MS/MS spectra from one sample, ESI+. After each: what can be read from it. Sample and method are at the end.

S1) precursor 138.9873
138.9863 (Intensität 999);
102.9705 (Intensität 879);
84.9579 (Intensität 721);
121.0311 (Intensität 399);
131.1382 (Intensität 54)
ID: Reads as inorganic or metal-containing ion. A better scan would help confirm this. RT = 1.3 min

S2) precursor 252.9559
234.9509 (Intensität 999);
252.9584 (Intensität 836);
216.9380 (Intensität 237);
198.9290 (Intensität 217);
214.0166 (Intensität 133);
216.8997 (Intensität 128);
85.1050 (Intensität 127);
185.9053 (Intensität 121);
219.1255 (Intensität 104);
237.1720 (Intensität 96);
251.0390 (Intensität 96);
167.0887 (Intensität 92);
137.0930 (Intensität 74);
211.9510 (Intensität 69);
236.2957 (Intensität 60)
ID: Reads as inorganic or metal-containing ion. RT = 1.2 min

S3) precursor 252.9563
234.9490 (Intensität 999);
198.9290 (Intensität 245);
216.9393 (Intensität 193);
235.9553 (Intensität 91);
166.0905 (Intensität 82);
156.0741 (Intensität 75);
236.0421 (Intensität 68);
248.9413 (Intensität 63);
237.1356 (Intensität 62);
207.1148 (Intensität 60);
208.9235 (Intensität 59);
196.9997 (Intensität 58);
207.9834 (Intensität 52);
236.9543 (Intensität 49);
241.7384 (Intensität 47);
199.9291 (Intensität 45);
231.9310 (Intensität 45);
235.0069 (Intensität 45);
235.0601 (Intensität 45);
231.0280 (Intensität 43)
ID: Reads as inorganic or metal-containing ion. RT = 1.2 min

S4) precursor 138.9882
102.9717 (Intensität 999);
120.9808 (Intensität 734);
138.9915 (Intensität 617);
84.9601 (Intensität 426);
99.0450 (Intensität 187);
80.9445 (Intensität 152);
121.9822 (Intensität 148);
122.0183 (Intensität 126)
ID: Reads as inorganic or metal-containing ion. A better scan would help confirm this. RT = 1.2 min

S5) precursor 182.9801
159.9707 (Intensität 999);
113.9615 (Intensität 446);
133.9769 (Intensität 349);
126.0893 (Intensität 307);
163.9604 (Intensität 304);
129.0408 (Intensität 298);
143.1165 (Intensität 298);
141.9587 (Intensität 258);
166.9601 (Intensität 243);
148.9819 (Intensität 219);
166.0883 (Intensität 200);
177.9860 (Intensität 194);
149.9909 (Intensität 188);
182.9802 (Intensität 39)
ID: Reads as inorganic or metal-containing ion. A better scan would help confirm this. RT = 1.3 min

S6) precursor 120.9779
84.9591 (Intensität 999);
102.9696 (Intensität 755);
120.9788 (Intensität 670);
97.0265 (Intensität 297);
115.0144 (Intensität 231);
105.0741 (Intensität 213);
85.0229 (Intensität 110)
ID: Reads as inorganic or metal-containing ion. RT = 1.2 min

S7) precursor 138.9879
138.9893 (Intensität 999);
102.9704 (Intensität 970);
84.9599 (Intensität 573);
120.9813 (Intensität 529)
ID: Reads as inorganic or metal-containing ion. A better scan would help confirm this. RT = 1.3 min

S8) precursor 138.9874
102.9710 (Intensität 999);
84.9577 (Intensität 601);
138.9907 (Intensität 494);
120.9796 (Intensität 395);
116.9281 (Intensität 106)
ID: Reads as inorganic or metal-containing ion. A better scan would help confirm this. RT = 1.3 min

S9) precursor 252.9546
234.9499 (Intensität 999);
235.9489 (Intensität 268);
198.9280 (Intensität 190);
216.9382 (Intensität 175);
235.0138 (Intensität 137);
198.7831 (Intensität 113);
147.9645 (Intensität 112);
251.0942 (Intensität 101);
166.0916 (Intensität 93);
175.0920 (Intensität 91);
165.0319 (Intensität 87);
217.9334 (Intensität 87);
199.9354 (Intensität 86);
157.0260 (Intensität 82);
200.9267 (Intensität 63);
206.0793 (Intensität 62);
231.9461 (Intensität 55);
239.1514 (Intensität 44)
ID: Reads as inorganic or metal-containing ion. RT = 1.4 min

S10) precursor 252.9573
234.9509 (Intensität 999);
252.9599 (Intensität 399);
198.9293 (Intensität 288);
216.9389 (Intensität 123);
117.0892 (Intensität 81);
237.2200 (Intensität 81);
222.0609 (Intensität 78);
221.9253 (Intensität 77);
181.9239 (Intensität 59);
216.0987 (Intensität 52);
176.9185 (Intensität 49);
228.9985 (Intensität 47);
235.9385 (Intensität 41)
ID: Reads as inorganic or metal-containing ion. RT = 1.2 min

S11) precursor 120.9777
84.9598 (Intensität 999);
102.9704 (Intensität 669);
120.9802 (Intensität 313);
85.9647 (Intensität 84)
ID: Reads as inorganic or metal-containing ion. RT = 1.2 min

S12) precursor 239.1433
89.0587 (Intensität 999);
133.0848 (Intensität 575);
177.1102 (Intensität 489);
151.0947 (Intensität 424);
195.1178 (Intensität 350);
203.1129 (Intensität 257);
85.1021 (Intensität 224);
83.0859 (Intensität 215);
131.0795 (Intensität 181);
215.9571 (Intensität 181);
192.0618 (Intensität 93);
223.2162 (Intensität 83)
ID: Fragments with one fitting formula: 89.0587 C4H9O2+, 85.1021 C6H13+, 83.0859 C6H11+. Commonly read as 89.0587 (polyethylene glycol unit), though other structures fit. RT = 1.4 min

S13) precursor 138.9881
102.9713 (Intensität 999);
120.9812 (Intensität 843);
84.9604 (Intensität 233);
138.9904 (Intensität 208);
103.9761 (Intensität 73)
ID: Reads as inorganic or metal-containing ion. A better scan would help confirm this. RT = 1.2 min

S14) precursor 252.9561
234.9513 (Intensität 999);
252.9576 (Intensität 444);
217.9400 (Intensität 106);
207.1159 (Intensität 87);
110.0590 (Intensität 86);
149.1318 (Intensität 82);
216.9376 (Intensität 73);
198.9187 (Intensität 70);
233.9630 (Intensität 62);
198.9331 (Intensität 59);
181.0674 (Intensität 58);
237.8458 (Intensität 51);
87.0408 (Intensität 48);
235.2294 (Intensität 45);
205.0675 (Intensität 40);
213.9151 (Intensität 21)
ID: Reads as inorganic or metal-containing ion. A better scan would help confirm this. RT = 1.1 min

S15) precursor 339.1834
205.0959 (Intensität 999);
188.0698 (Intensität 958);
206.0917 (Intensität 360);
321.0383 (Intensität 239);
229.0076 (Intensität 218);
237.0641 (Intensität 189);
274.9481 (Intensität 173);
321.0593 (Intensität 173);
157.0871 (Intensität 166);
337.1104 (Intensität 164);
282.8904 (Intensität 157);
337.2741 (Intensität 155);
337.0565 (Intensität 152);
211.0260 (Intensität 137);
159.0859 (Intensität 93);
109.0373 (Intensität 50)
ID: Formula candidates: C19H23N4O2+ (53% of fragment height). RT = 1.1 min

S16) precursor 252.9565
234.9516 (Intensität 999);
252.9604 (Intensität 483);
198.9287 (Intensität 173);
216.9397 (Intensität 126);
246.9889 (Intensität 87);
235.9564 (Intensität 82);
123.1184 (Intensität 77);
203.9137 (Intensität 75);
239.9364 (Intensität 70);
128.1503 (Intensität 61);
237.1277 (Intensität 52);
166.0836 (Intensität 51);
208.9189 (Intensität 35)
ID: Reads as inorganic or metal-containing ion. RT = 1.1 min

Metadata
Sample origin: Homo sapiens
Acquired on: maXis
Preparation in this study: Skin swabbed with moist swab (50% ethanol), extracted in ethanol-water 1:1, internal standards sulfadimethoxine and sulfachloropyridazine; reverse phase C18, ESI positive, maXis QTOF.
Method: C18 reverse phase, ESI positive, maXis
Clinical group: healthy
Extract: ethanol-water 1:1
Material: facial skin swab
Study: Shiseido skin samples
